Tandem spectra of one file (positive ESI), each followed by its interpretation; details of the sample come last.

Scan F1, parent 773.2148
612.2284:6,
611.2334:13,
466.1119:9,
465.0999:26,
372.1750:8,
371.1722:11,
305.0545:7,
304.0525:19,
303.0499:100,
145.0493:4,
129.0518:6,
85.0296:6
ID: [M+H]+ of C33H40O21; a weak lead is CC1OC(OCC2OC(Oc3cc(O)c4c(=O)c(OC5OC(CO)C(O)C(O)C5O)c(-c5ccc(O)c(O)c5)oc4c3)C(O)C(O)C2O)C(O)C(O)C1O or something close to it. Elutes at 3.4 min.
Peak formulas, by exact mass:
- m/z 145.0493 C6H9O4+
- m/z 303.0499 C15H11O7+
- m/z 465.0999 C21H21O12+
- m/z 611.2334 C29H39O14+

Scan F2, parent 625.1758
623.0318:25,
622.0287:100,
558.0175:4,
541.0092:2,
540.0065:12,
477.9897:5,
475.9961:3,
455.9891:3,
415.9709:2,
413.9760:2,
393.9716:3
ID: The ion is C28H33O16+. Some main peaks are unassigned, so the spectrum may be mixed. Elutes at 3.7 min.

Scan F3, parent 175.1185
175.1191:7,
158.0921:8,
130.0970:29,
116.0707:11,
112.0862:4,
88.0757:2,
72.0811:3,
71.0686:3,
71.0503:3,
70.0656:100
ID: [M+H]+ of C6H14N4O2, probably Arginine, NC(N)=NCCCC(N)C(=O)O. Class: Carboxylic acids and derivatives. Elutes at 0.2 min.
Ranked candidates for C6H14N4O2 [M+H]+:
- Arginine, NC(N)=NCCCC(N)C(=O)O 0.85
- something else 0.15
Peak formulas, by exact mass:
- m/z 70.0656 C4H8N+
- m/z 116.0707 C5H10NO2+ (piece *CCCC(N)C(=O)O)
- m/z 130.0970 C5H12N3O+
- m/z 158.0921 C6H12N3O2+
- m/z 175.1191 C6H15N4O2+ precursor

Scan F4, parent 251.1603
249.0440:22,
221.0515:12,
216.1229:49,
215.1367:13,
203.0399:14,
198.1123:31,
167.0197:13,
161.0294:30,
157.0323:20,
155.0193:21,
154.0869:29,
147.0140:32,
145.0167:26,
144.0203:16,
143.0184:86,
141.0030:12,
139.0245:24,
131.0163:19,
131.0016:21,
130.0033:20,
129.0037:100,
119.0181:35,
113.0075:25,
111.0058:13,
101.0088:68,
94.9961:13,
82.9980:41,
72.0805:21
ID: The ion is C10H23N2O5+. A better scan would help confirm this. Some main peaks are unassigned, so the spectrum may be mixed. Elutes at 0.2 min.

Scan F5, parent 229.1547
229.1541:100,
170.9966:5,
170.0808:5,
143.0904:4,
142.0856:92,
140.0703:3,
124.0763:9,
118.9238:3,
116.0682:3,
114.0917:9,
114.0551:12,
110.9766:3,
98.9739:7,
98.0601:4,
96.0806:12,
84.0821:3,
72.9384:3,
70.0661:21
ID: Tentatively Tmap, CC(C(=O)N1CCCC1C(=O)[O-])[N+](C)(C)C (C11H21N2O3, [M]+). Elutes at 0.5 min.
Ranked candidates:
- Tmap, CC(C(=O)N1CCCC1C(=O)[O-])[N+](C)(C)C as [M]+ 0.67
- C[N+](C)(C)CCC(=O)N1CCCC1C(=O)O as [M]+ (in silico) 0.03
- something else 0.30
Peak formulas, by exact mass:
- m/z 96.0806 C6H10N+
- m/z 98.0601 C5H8NO+
- m/z 114.0551 C5H8NO2+
- m/z 114.0917 C6H12NO+
- m/z 124.0763 C7H10NO+
- m/z 142.0856 C7H12NO2+
- m/z 170.0808 C8H12NO3+
- m/z 229.1541 C11H21N2O3+ precursor

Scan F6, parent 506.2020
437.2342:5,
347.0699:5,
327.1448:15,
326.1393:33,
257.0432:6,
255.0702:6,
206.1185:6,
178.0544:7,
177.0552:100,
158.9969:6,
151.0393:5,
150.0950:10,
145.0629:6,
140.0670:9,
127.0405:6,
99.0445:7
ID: Likely formula C25H31NO10 ([M+H]+, ion C25H32NO10+). A better scan would help confirm this. Elutes at 3.7 min.
Ranked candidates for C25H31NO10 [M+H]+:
- Cimicifugamide, COc1cc(CCNC(=O)C=Cc2ccc(OC3OC(CO)C(O)C(O)C3O)c(OC)c2)ccc1O 0.26
- COc1cc(C=CC(=O)NCCc2ccc(OC3OC(CO)C(O)C(O)C3O)c(OC)c2)ccc1O (in silico) 0.12
- something else 0.62
Peak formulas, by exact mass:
- m/z 99.0445 C5H7O2+
- m/z 151.0393 C8H7O3+
- m/z 177.0552 C10H9O3+
- m/z 255.0702 C8H15O9+
- m/z 257.0432 C14H9O5+
- m/z 326.1393 C19H20NO4+

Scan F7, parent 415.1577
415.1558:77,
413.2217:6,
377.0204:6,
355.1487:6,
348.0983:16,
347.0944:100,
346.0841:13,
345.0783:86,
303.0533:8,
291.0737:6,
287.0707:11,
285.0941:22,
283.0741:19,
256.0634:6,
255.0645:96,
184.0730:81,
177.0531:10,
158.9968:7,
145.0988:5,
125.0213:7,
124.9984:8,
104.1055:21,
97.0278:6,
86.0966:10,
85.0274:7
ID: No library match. Formula: undetermined. Precursor loses C5H8 to 347.0944. Fragments with one fitting formula: 86.0966 C5H12N+. Elutes at 3.8 min.

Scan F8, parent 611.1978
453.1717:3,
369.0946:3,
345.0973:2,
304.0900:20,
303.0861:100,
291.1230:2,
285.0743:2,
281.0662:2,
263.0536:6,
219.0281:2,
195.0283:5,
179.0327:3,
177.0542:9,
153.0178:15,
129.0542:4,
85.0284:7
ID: [M+H]+ of C28H34O15; a weak lead is Hesperidin, COc1ccc(C2CC(=O)c3c(O)cc(OC4OC(COC5OC(C)C(O)C(O)C5O)C(O)C(O)C4O)cc3O2)cc1O or something close to it. Elutes at 3.8 min.
Ranked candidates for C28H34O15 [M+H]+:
- Hesperidin, COc1ccc(C2CC(=O)c3c(O)cc(OC4OC(COC5OC(C)C(O)C(O)C5O)C(O)C(O)C4O)cc3O2)cc1O 0.52
- Neohesperidin, COc1ccc(C2CC(=O)c3c(O)cc(OC4OC(CO)C(O)C(O)C4OC4OC(C)C(O)C(O)C4O)cc3O2)cc1O 0.15
- something else 0.33
Peak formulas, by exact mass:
- m/z 85.0284 C4H5O2+
- m/z 129.0542 C6H9O3+
- m/z 153.0178 C7H5O4+
- m/z 177.0542 C10H9O3+
- m/z 195.0283 C9H7O5+
- m/z 263.0536 C13H11O6+
- m/z 303.0861 C16H15O6+

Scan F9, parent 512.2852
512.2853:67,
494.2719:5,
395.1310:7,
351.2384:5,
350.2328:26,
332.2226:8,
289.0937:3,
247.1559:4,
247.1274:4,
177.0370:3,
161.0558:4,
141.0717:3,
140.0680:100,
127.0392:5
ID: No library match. Formula: undetermined. Precursor loses C6H10O5 to 350.2328. Fragments with one fitting formula: 127.0392 C6H7O3+. Elutes at 3.3 min.

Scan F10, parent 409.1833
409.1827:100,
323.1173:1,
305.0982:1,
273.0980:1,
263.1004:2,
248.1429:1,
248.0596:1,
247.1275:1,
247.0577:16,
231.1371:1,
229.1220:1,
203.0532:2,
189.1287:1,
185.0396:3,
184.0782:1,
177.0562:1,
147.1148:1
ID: Likely formula C19H30O8 ([M+Na]+, ion C19H30NaO8+). A better scan would help confirm this. Elutes at 3.5 min.
Ranked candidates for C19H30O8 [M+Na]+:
- Citroside A, CC(=O)C=C=C1C(C)(C)CC(O)CC1(C)OC1OC(CO)C(O)C(O)C1O 0.08
- CC(=O)C=C(O)C1=C(C)CC(OC2OC(CO)C(O)C(O)C2O)CC1(C)C 0.05
- something else 0.87
Peak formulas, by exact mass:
- m/z 203.0532 C6H12NaO6+
- m/z 231.1371 C15H19O2+
- m/z 247.0577 C11H12NaO5+
- m/z 305.0982 C14H18NaO6+
- m/z 409.1827 C19H30NaO8+ precursor

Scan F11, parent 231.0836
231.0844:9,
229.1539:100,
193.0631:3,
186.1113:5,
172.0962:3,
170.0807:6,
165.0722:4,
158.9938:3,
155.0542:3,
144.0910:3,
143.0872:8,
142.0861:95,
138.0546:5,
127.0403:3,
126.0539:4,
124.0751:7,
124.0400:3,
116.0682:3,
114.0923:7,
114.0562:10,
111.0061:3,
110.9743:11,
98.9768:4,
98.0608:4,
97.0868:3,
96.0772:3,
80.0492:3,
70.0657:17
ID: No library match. Formula: undetermined. Fragments with one fitting formula: 138.0546 C7H8NO2+. Elutes at 0.4 min.

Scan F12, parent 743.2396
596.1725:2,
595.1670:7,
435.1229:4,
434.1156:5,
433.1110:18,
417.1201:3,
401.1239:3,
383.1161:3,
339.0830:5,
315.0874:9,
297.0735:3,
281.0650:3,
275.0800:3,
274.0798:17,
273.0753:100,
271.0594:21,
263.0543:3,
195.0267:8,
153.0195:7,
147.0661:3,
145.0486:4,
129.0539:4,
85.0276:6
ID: Likely formula C33H42O19 ([M+H]+, ion C33H43O19+). Class: Flavonoids. Elutes at 3.7 min.
Ranked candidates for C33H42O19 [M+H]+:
- CC1OC(OCC2OC(Oc3cc(O)c4c(c3)OC(c3ccc(OC5OC(CO)C(O)C(O)C5O)cc3)CC4=O)C(O)C(O)C2O)C(O)C(O)C1O 0.08
- CC1OC(OC2C(Oc3cc(O)c4c(c3)OC(c3ccc(O)cc3)CC4=O)OC(COC3OC(CO)C(O)C(O)C3O)C(O)C2O)C(O)C(O)C1O (in silico) 0.08
- CC1OC(OC2C(Oc3cc(O)c4c(c3)OC(c3ccc(O)cc3)CC4=O)OC(CO)C(O)C2O)C(O)C(O)C1OC1OC(CO)C(O)C(O)C1O 0.06
- CC1OC(OC2C(Oc3cc(O)c4c(c3)OC(c3ccc(OC5OC(CO)C(O)C(O)C5O)cc3)CC4=O)OC(CO)C(O)C2O)C(O)C(O)C1O 0.04
- something else 0.74
Peak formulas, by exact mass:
- m/z 85.0276 C4H5O2+
- m/z 271.0594 C15H11O5+
- m/z 273.0753 C15H13O5+
- m/z 433.1110 C21H21O10+
- m/z 595.1670 C27H31O15+

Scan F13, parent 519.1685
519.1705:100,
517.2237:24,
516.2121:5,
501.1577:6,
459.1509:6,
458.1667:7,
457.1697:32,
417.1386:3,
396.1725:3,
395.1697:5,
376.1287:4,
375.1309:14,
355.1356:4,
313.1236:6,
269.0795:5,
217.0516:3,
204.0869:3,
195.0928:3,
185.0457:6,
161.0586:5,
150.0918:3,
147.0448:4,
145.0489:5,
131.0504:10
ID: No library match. Formula: undetermined. Precursor loses H2O to 501.1577. Fragments with one fitting formula: 150.0918 C9H12NO+. Elutes at 3.5 min.

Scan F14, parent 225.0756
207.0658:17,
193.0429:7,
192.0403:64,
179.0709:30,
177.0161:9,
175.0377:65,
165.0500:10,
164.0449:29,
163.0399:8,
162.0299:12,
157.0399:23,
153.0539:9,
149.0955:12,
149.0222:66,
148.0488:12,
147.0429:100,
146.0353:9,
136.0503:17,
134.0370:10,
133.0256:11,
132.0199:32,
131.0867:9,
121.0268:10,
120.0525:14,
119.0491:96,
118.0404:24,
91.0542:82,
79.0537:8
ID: [M+H]+ of C11H12O5; a weak lead is Sinapic acid, COc1cc(C=CC(=O)O)cc(OC)c1O or something close to it. Another ion of the same compound would help confirm this. Elutes at 3.5 min.
Peak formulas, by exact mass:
- m/z 79.0537 C6H7+
- m/z 91.0542 C7H7+
- m/z 118.0404 C8H6O+•
- m/z 119.0491 C8H7O+
- m/z 147.0429 C9H7O2+
- m/z 149.0222 C8H5O3+
- m/z 153.0539 C8H9O3+
- m/z 162.0299 C9H6O3+•
- m/z 175.0377 C10H7O3+
- m/z 179.0709 C10H11O3+
- m/z 192.0403 C10H8O4+•

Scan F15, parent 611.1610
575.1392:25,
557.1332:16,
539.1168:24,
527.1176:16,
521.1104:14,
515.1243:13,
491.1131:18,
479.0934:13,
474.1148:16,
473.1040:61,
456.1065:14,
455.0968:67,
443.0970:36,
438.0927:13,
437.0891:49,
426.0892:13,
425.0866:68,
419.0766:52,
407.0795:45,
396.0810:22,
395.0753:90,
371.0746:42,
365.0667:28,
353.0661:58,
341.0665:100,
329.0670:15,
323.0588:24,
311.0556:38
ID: The ion is C27H31O16+. Elutes at 3.4 min.

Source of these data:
Source given for the study: food metagenome
MS platform: maXis
Sample: extract: ethanol; method: C18 RP-UHPLC, Bruker maXis Impact Q-TOF, positive mode LC-MS/MS; material: food and beverage
Project: Global Foodomics dataset 3500
